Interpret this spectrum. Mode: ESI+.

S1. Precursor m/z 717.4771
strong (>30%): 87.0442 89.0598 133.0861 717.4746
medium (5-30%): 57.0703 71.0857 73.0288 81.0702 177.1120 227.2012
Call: [M+Na]+ of C36H70O12; best candidate, uncertain: CCCCCCCCCC(=O)OCCOCCOCCOCCOCCOCCOCCOCCOCCOC(=O)CCCCCCC. This ion alone may not settle the call. (p = 0.54). RT 501 s.
Peak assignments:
57.0703 = C4H9+
71.0857 = C5H11+
73.0288 = C3H5O2+
81.0702 = C6H9+
87.0442 = C4H7O2+
89.0598 = C4H9O2+
227.2012 = C14H27O2+
717.4746 = C36H70NaO12+ precursor

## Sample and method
Mass spectrometer: Q Exactive
Study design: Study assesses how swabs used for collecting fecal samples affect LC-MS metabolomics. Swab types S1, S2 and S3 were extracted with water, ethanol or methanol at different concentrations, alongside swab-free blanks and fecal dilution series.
Run type: blank
Method: C18 RP-UHPLC Q Exactive positive
Dataset: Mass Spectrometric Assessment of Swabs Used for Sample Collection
